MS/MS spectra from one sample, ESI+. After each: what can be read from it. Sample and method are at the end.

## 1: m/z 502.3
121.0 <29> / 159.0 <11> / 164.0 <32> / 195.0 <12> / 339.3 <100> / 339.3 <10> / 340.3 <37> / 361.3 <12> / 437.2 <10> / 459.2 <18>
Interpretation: Likely formula C23H46NO7P ([M+Na]+, ion C23H46NNaO7P+). A better scan would help confirm this. Confidence 0.82. It comes off at 2041 s.

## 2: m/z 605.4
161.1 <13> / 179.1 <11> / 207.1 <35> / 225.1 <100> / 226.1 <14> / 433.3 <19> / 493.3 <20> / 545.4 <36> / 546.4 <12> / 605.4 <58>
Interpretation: Tentative composition C33H58NaO8+. It comes off at 2616 s.

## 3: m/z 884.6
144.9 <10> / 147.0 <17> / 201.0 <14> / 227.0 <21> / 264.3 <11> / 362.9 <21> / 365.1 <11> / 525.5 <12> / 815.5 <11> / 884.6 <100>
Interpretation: The ion is C46H87NNaO13+. This ion alone may not settle the call. It comes off at 2214 s.

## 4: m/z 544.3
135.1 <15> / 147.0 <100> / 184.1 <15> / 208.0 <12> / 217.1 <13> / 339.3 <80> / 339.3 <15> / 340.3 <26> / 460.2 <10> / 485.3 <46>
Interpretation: Tentative composition C26H52NNaO7P+. This ion alone may not settle the call. It comes off at 2056 s.

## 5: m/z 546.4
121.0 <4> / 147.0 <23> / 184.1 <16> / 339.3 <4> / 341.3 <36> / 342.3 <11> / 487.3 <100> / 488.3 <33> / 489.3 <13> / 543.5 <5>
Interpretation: A weak lead: LPC 18:0, C26H54NO7P, [M+Na]+. Confidence 0.55. It comes off at 2280 s.

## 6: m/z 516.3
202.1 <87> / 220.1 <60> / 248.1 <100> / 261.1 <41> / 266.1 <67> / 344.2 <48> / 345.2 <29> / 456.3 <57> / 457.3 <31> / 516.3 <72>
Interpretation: Tentative composition C28H47NNaO6+. A better scan would help confirm this. It comes off at 2552 s.

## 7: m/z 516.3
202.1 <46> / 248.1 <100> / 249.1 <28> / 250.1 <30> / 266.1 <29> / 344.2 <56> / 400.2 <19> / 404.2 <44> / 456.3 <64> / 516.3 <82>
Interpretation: Likely formula C28H47NO6 ([M+Na]+, ion C28H47NNaO6+). A better scan would help confirm this. Confidence 0.82. It comes off at 2585 s.

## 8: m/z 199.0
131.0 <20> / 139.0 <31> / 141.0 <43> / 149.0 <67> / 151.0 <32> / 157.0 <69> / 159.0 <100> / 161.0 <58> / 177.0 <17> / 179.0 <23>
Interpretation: Likely inorganic or metal-containing ion. Confidence 0.65. It comes off at 1763 s.

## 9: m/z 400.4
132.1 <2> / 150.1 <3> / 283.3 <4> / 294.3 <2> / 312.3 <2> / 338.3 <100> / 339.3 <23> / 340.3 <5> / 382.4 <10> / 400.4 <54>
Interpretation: Likely CCCCCCCCC=CCCCCCCCCN(CCO)CCOCCO or a close isomer (C24H49NO3, [M+H]+). Confidence 0.71. It comes off at 1726 s.
Ranked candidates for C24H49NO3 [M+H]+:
CCCCCCCCC=CCCCCCCCCN(CCO)CCOCCO, p=0.71
none of these, p=0.29

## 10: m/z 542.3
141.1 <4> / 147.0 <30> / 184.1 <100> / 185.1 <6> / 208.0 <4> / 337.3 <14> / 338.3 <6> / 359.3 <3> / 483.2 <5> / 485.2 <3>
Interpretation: Tentative composition C26H50NNaO7P+. Likely class: Glycerophospholipids. Confidence 0.87. It comes off at 1914 s.

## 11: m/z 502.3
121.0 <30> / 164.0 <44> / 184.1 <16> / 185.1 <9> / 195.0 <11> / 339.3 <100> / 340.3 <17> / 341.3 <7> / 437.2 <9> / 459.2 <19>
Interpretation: A weak lead: LPE 18:1, C23H46NO7P, [M+Na]+. This ion alone may not settle the call. Confidence 0.58. It comes off at 2034 s.

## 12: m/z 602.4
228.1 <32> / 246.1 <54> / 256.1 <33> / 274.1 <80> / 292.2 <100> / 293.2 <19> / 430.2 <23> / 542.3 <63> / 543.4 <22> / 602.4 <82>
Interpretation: Tentative composition C32H53NNaO8+. Confidence 0.63. It comes off at 2556 s.

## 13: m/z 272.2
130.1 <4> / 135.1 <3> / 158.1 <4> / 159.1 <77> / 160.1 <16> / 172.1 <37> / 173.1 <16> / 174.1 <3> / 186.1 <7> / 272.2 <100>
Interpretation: [M+H]+ of C18H25NO; best candidate, uncertain: 2-Nonylquinolin-4(1h)-One, CCCCCCCCCc1cc(=O)c2ccccc2[nH]1. Likely class: Quinolines and derivatives. A better scan would help confirm this. Confidence 0.56. It comes off at 1843 s.
Ranked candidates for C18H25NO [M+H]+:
2-Nonylquinolin-4(1h)-One, CCCCCCCCCc1cc(=O)c2ccccc2[nH]1, p=0.56
3-methyl-2-octyl-1H-quinolin-4-one, CCCCCCCCc1[nH]c2ccccc2c(=O)c1C, p=0.03
none of these, p=0.41

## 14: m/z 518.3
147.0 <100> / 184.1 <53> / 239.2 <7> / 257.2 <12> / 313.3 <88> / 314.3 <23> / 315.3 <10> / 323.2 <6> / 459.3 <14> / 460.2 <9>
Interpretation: A weak lead: LPC 16:0, C24H50NO7P, [M+Na]+. A better scan would help confirm this. Confidence 0.54. It comes off at 1974 s.

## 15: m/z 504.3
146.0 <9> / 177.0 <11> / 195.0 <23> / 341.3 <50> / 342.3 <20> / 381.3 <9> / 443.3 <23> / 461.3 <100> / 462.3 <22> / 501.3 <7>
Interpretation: Tentative composition C23H48NNaO7P+. A better scan would help confirm this. It comes off at 2279 s.

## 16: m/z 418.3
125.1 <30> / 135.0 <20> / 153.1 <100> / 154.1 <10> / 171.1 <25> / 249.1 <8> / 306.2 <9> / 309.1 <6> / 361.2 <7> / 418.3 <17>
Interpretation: Tentative composition C25H40NO4+. Confidence 0.65. It comes off at 2532 s.

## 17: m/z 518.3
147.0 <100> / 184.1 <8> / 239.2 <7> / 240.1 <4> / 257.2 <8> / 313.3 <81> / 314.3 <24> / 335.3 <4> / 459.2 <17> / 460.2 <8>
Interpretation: A weak lead: LPC 16:0, C24H50NO7P, [M+Na]+. A better scan would help confirm this. Confidence 0.59. It comes off at 1982 s.

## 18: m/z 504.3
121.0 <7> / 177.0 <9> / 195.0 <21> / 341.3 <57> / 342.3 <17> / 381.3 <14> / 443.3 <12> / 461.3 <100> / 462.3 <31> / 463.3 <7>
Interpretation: Probably LPE 18:0, C23H48NO7P, as [M+Na]+. A better scan would help confirm this. Confidence 0.86. It comes off at 2269 s.

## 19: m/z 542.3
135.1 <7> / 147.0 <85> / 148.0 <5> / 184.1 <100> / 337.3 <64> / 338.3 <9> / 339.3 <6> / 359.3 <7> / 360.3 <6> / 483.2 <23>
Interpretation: Tentative composition C26H50NNaO7P+. Likely class: Glycerophospholipids. Confidence 0.87. It comes off at 1907 s.

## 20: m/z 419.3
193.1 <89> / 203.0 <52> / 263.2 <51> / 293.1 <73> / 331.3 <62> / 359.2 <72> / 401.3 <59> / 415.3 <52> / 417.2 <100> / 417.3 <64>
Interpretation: Tentative composition C26H43O4+. It comes off at 2368 s.

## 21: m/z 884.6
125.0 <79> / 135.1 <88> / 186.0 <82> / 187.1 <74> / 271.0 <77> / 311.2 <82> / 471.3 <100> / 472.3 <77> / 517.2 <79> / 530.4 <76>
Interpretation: The ion is C46H87NNaO13+. This ion alone may not settle the call. It comes off at 2139 s.

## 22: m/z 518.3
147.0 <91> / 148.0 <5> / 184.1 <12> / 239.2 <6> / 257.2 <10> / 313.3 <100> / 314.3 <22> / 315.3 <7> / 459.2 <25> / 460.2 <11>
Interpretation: A weak lead: LPC 16:0, C24H50NO7P, [M+Na]+. Confidence 0.60. It comes off at 1980 s.

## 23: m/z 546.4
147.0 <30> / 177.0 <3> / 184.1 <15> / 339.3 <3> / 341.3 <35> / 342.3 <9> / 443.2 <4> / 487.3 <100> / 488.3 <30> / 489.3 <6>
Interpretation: A weak lead: LPC 18:0, C26H54NO7P, [M+Na]+. Confidence 0.55. It comes off at 2272 s.

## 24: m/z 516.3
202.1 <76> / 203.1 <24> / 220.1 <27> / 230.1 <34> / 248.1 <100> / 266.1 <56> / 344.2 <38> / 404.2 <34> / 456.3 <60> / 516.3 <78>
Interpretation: Likely formula C28H47NO6 ([M+Na]+, ion C28H47NNaO6+). Confidence 0.89. It comes off at 2558 s.

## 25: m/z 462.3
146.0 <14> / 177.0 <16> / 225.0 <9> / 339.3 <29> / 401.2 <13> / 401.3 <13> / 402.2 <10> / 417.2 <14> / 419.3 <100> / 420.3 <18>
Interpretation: The ion is C23H45NO6P+. This ion alone may not settle the call. It comes off at 2072 s.

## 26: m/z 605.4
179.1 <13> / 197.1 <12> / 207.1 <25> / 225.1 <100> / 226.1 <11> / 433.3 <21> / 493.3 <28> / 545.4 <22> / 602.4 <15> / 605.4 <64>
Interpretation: Tentative composition C33H58NaO8+. Confidence 0.67. It comes off at 2598 s.

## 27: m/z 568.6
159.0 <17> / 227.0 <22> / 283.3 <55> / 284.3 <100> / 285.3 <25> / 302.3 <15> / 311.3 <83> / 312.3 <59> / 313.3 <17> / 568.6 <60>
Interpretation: Tentative composition C36H74NO3+. A better scan would help confirm this. Confidence 0.89. It comes off at 2345 s.

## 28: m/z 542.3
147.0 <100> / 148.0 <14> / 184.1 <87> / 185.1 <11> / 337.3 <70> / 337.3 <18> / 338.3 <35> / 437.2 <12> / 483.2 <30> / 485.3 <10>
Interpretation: Likely formula C26H50NO7P ([M+Na]+, ion C26H50NNaO7P+). Likely class: Glycerophospholipids. A better scan would help confirm this. Confidence 0.80. It comes off at 1901 s.

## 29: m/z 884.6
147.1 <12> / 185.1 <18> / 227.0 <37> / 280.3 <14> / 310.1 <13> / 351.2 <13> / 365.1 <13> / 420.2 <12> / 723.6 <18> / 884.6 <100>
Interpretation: Tentative composition C46H87NNaO13+. This ion alone may not settle the call. It comes off at 2168 s.

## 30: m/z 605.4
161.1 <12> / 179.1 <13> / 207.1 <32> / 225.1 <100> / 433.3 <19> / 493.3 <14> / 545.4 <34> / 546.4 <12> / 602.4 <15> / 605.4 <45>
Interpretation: Tentative composition C33H58NaO8+. Confidence 0.58. It comes off at 2631 s.

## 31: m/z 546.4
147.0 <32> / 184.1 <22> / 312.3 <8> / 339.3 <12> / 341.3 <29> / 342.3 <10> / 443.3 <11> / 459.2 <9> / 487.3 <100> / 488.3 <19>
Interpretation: The ion is C26H54NNaO7P+. A better scan would help confirm this. It comes off at 2265 s.

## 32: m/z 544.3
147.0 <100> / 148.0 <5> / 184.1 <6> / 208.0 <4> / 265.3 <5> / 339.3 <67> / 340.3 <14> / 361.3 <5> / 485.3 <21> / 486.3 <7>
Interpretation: Tentative composition C28H51NO7P+. It comes off at 2038 s.

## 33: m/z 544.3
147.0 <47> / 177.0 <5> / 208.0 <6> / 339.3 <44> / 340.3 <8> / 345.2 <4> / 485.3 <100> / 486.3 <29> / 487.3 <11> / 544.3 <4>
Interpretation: Tentative composition C28H51NO7P+. It comes off at 2069 s.

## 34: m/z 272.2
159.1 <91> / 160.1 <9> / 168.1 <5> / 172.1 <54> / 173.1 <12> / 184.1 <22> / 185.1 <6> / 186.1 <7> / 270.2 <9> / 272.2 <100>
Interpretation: [M+H]+ of C18H25NO; best candidate, uncertain: 2-Nonylquinolin-4(1h)-One, CCCCCCCCCc1cc(=O)c2ccccc2[nH]1. Likely class: Quinolines and derivatives. Confidence 0.63. It comes off at 1832 s.
Ranked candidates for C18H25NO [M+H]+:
2-Nonylquinolin-4(1h)-One, CCCCCCCCCc1cc(=O)c2ccccc2[nH]1, p=0.63
3-methyl-2-octyl-1H-quinolin-4-one, CCCCCCCCc1[nH]c2ccccc2c(=O)c1C, p=0.04
none of these, p=0.33

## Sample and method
Species: Homo sapiens
Acquired on: maXis
Study design: Sputum samples from cystic fibrosis patients were collected at a clinic and extracted with organic solvents. The study profiles metabolites in sputum by HPLC-MS, with extracted versus stored sample sets apparently compared.
Preparation in this study: Sputum collected in liquid nitrogen dewar; extracted with ethyl acetate and methanol; 1 hour HPLC run on maXis QTOF.
Sample: method: maXis, HPLC 1 hour; clinical group: cystic fibrosis; material: sputum
Title: HPLC CF Sputa Ex v St May 2014 maxis
